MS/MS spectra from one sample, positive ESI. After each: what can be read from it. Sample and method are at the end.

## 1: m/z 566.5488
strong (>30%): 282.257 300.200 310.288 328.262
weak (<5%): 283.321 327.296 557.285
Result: Tentative composition C36H72NO3+. A better scan would help confirm this. RT 3681 s.

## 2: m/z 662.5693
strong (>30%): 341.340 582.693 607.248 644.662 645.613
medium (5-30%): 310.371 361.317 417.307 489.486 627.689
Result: Composition C41H76NO5+; not identified further. A better scan would help confirm this. RT 3677 s.

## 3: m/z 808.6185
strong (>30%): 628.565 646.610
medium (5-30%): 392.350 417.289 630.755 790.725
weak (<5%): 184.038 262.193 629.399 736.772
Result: Composition C47H87NO7P+; not identified further. Class: Glycerophospholipids. A better scan would help confirm this. RT 3686 s.
Assigned peaks: 646.610 C42H80NO3+ (C5H7O4P lost) | 628.565 C41H74NO3+ (C6H13O4P lost) | 392.350 C25H46NO2+

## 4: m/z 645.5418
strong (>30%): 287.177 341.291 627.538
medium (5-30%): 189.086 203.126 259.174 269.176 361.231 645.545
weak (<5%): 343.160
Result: Tentative composition C41H73O5+. A better scan would help confirm this. RT 3679 s.

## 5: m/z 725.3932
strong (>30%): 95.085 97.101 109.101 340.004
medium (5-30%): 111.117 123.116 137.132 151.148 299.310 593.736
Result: By mass alone: 151.148 C11H19+, 137.132 C10H17+, 123.116 C9H15+, 111.117 C8H15+, 109.101 C8H13+, 97.101 C7H13+, 95.085 C7H11+. No formula scored well. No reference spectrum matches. RT 3727 s.

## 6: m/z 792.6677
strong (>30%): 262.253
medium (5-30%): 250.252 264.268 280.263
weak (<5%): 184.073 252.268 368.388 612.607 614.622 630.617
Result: A weak lead: HexCer 42:2;O2, C48H91NO8, [M+H-H2O]+. RT 3698 s.
Assigned peaks: 280.263 C18H34NO+ | 264.268 C18H34N+ | 262.253 C18H32N+ | 250.252 C17H32N+

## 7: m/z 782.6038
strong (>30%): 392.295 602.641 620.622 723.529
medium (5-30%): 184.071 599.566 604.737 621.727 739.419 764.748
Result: Tentative composition C45H85NO7P+. RT 3685 s.

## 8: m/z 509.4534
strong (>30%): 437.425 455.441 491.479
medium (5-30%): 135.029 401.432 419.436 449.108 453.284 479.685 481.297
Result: Tentative composition C32H61O4+. A better scan would help confirm this. Some main peaks are unassigned, so the spectrum may be mixed. RT 3720 s.

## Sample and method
Organism: Mus musculus
Mass spectrometer: LTQ Orbitrap Velos
Treatment: wild-type West Nile virus
Strain: C57BL/6J
Method: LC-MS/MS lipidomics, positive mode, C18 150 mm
Time: 1 days
Extract: MPLEx chloroform/methanol, lipid phase
Material: brain cortex
Project: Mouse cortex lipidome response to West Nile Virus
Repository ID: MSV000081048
